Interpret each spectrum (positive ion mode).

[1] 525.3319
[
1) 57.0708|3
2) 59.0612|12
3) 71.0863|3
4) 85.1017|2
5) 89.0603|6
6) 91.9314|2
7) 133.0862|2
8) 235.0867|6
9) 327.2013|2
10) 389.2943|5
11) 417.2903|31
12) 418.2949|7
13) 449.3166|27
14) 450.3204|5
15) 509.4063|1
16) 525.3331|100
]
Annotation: Small ions: 89.0603 C4H9O2+, 85.1017 C6H13+, 71.0863 C5H11+, 59.0612 C2H7N2+, 57.0708 C4H9+. Often a marker: 89.0603 (polyethylene glycol unit); isomers are possible. Tentative formulas, best first: C31H45N2O5+ (score 0.20, explains 85%). Retention 221 s.

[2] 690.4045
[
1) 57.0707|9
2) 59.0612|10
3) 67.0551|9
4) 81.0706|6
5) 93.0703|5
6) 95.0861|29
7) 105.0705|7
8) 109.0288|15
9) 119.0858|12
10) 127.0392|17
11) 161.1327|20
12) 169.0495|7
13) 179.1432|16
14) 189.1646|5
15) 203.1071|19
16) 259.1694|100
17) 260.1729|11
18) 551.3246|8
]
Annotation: Small ions: 161.1327 C12H17+, 119.0858 C9H11+, 105.0705 C8H9+, 95.0861 C7H11+, 93.0703 C7H9+, 81.0706 C6H9+, 67.0551 C5H7+, 59.0612 C2H7N2+, 57.0707 C4H9+. Retention 221 s.

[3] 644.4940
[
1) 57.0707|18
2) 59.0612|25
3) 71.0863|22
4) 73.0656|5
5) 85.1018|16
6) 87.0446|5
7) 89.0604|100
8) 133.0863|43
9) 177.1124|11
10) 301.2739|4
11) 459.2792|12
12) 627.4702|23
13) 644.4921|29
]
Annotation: Tentatively CCCCCCCCCCCCOCCOCCOCCOCCOCCOCCOCCOCCOCCOCCO or a related isomer (C32H66O11, [M+NH4]+). Class: Organooxygen compounds. Retention 221 s.
Assigned peaks: 644.4921 = precursor; 627.4702 = C32H67O11+ (NH3 lost); 459.2792 = C20H43O11+; 301.2739 = C18H37O3+; 177.1124 = C8H17O4+; 133.0863 = C6H13O3+; 89.0604 = C4H9O2+; 87.0446 = C4H7O2+; 85.1018 = C6H13+; 73.0656 = C4H9O+; 71.0863 = C5H11+; 57.0707 = C4H9+
Structure candidates for C32H66O11 [M+NH4]+, most likely first: CCCCCCCCCCCCOCCOCCOCCOCCOCCOCCOCCOCCOCCOCCO, p=0.50; something else, p=0.50

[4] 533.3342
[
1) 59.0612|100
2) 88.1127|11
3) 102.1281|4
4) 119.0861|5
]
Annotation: Small ions: 119.0861 C9H11+, 88.1127 C5H14N+, 59.0612 C2H7N2+. Tentative formulas, best first: C26H50N2O7P+ (score 0.10, explains 86%). Retention 223 s.

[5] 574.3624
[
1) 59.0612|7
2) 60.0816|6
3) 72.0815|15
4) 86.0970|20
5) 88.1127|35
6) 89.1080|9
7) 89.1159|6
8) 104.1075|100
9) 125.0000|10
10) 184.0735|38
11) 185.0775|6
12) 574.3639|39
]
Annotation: Small ions: 104.1075 C5H14NO+, 89.1080 C4H13N2+, 88.1127 C5H14N+, 86.0970 C5H12N+, 72.0815 C4H10N+, 60.0816 C3H10N+, 59.0612 C2H7N2+. Often a marker: 104.1075 (choline); isomers are possible. Retention 224 s.

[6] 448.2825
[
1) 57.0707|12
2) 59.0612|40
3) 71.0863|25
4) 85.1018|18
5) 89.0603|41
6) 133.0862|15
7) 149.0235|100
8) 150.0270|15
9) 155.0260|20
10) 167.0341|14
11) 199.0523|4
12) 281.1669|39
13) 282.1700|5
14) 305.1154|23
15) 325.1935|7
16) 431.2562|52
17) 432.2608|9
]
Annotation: Precursor loses NH3 to 431.2562. Small ions: 89.0603 C4H9O2+, 85.1018 C6H13+, 71.0863 C5H11+, 59.0612 C2H7N2+, 57.0707 C4H9+. Often a marker: 89.0603 (polyethylene glycol unit); isomers are possible. Retention 224 s.

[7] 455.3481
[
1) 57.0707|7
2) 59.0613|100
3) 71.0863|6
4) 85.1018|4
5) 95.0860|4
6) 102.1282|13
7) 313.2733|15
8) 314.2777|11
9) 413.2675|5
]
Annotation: Ion formula probably C25H47N2O5+. Another ion of the same compound would help confirm this. Retention 226 s.
Assigned peaks: 313.2733 = C19H37O3+; 102.1282 = C6H16N+; 95.0860 = C7H11+; 85.1018 = C6H13+; 71.0863 = C5H11+; 59.0613 = C2H7N2+; 57.0707 = C4H9+

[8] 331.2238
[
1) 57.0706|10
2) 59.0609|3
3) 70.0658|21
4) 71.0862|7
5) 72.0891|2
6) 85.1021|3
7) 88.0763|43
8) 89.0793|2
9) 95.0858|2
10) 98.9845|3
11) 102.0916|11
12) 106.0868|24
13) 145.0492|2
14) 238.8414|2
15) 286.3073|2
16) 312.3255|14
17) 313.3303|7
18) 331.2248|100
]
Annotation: Small ions: 106.0868 C4H12NO2+, 95.0858 C7H11+, 88.0763 C4H10NO+, 85.1021 C6H13+, 71.0862 C5H11+, 70.0658 C4H8N+, 59.0609 C2H7N2+, 57.0706 C4H9+. Often a marker: 70.0658 (proline immonium); isomers are possible. Tentative formulas, best first: C16H31N2O5+ (score 0.25, explains 66%). Retention 226 s.

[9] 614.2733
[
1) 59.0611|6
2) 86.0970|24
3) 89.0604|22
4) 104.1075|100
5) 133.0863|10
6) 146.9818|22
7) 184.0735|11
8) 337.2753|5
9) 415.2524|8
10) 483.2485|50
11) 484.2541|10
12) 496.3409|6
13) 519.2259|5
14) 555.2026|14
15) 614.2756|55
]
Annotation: Precursor loses C3H9N to 555.2026. Small ions: 104.1075 C5H14NO+, 89.0604 C4H9O2+, 86.0970 C5H12N+, 59.0611 C2H7N2+. Often a marker: 104.1075 (choline), 89.0604 (polyethylene glycol unit); isomers are possible. Retention 227 s.

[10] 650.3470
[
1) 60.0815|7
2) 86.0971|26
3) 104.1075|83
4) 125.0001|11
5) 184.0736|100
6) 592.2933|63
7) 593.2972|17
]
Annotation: Small ions: 104.1075 C5H14NO+, 86.0971 C5H12N+, 60.0815 C3H10N+. Often a marker: 104.1075 (choline); isomers are possible. Retention 228 s.

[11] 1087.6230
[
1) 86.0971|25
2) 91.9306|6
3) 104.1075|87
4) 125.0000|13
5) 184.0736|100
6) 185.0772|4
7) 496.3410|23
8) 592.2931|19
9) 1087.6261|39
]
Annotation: Small ions: 104.1075 C5H14NO+, 86.0971 C5H12N+. Often a marker: 104.1075 (choline); isomers are possible. Retention 229 s.

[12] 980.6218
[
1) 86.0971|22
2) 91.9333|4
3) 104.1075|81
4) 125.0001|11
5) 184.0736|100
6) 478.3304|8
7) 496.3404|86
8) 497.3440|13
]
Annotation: Small ions: 104.1075 C5H14NO+, 86.0971 C5H12N+. Often a marker: 104.1075 (choline); isomers are possible. Retention 230 s.

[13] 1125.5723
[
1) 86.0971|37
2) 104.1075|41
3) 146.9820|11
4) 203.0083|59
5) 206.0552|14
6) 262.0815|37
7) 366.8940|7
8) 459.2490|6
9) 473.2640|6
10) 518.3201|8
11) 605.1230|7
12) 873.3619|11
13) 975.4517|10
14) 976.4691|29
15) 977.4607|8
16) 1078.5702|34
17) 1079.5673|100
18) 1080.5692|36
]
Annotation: Precursor loses CH2O2 to 1079.5673. Small ions: 104.1075 C5H14NO+, 86.0971 C5H12N+. Often a marker: 104.1075 (choline); isomers are possible. Retention 230 s.

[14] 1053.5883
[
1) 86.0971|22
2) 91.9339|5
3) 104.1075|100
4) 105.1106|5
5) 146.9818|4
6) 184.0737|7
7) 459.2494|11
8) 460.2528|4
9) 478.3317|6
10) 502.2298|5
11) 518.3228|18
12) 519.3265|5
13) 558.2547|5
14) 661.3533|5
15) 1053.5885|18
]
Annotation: Small ions: 104.1075 C5H14NO+, 86.0971 C5H12N+. Often a marker: 104.1075 (choline); isomers are possible. Retention 231 s.

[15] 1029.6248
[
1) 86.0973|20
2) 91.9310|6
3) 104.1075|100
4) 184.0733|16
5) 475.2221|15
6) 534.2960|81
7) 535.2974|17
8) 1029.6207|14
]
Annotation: Ion formula probably C48H100KN2O14P2+. Another ion of the same compound would help confirm this. Retention 231 s.
Assigned peaks: 1029.6207 = precursor; 104.1075 = C5H14NO+; 86.0973 = C5H12N+

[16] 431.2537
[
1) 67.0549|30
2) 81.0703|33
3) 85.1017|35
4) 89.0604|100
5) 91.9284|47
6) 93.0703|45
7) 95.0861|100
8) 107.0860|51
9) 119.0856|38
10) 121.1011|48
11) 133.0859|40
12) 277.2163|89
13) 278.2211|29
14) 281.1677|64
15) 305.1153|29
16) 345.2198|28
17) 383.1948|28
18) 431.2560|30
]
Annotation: Small ions: 121.1011 C9H13+, 119.0856 C9H11+, 107.0860 C8H11+, 95.0861 C7H11+, 93.0703 C7H9+, 89.0604 C4H9O2+, 85.1017 C6H13+, 81.0703 C6H9+, 67.0549 C5H7+. Often a marker: 89.0604 (polyethylene glycol unit); isomers are possible. Tentative formulas, best first: C24H35N2O5+ (score 0.22, explains 87%); C22H40O6P+ (score 0.10, explains 83%). Retention 231 s.

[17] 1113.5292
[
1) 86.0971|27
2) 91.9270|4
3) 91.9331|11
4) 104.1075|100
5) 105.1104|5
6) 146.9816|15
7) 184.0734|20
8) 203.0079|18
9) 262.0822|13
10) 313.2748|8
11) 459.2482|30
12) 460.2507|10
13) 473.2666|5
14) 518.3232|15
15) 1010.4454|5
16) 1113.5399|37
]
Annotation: Small ions: 104.1075 C5H14NO+, 86.0971 C5H12N+. Often a marker: 104.1075 (choline); isomers are possible. Retention 231 s.

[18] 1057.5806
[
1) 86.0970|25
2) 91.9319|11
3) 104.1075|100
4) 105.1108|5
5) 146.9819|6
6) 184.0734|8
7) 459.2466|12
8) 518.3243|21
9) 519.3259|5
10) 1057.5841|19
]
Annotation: Small ions: 104.1075 C5H14NO+, 86.0970 C5H12N+. Often a marker: 104.1075 (choline); isomers are possible. Retention 231 s.

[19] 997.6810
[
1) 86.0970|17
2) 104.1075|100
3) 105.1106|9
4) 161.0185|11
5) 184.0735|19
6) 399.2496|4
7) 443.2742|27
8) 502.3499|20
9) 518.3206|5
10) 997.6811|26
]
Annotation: Small ions: 104.1075 C5H14NO+, 86.0970 C5H12N+. Often a marker: 104.1075 (choline); isomers are possible. Retention 231 s.

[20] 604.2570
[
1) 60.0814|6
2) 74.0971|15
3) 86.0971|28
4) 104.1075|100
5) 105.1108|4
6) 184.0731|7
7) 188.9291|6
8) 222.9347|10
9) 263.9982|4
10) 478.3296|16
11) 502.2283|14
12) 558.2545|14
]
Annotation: Precursor loses CH2O2 to 558.2545. Small ions: 104.1075 C5H14NO+, 86.0971 C5H12N+, 74.0971 C4H12N+, 60.0814 C3H10N+. Often a marker: 104.1075 (choline); isomers are possible. Retention 232 s.

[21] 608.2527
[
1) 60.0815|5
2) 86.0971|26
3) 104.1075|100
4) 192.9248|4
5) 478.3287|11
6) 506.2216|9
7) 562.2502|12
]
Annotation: Precursor loses CH2O2 to 562.2502. Small ions: 104.1075 C5H14NO+, 86.0971 C5H12N+. Often a marker: 104.1075 (choline); isomers are possible. Retention 232 s.

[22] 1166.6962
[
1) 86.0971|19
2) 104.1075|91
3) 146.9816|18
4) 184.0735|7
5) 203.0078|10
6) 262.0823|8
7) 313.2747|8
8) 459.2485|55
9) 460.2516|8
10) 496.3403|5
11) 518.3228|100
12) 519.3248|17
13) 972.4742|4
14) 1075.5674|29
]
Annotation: Small ions: 104.1075 C5H14NO+, 86.0971 C5H12N+. Often a marker: 104.1075 (choline); isomers are possible. Retention 233 s.

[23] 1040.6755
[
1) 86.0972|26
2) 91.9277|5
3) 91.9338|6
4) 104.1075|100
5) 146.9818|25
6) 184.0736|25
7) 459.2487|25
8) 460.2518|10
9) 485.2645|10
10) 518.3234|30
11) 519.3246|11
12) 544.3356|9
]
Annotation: Small ions: 104.1075 C5H14NO+, 86.0972 C5H12N+. Often a marker: 104.1075 (choline); isomers are possible. Retention 234 s.

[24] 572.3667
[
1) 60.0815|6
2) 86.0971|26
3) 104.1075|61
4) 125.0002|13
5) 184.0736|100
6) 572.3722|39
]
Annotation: A weak lead: LPC 22:4, C30H54NO7P, [M+H]+. Retention 234 s.
Assigned peaks: 572.3722 = precursor; 125.0002 = C2H6O4P+; 104.1075 = C5H14NO+; 86.0971 = C5H12N+; 60.0815 = C3H10N+

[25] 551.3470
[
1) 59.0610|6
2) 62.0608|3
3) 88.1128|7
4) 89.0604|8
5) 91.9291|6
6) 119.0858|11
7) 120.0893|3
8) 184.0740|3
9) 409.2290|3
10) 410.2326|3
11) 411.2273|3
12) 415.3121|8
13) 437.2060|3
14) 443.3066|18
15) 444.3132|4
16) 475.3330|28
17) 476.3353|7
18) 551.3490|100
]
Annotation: Small ions: 119.0858 C9H11+, 89.0604 C4H9O2+, 88.1128 C5H14N+, 62.0608 C2H8NO+, 59.0610 C2H7N2+. Often a marker: 89.0604 (polyethylene glycol unit); isomers are possible. Retention 235 s.

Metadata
Organism: Homo sapiens
Mass spectrometer: Q-Exactive
Study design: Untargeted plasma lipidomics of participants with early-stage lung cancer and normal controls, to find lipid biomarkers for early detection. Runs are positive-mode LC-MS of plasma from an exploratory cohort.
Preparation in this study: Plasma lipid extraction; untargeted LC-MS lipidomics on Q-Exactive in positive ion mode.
Material: plasma
Clinical group: normal control
Method: positive mode LC-MS, Q-Exactive
Project: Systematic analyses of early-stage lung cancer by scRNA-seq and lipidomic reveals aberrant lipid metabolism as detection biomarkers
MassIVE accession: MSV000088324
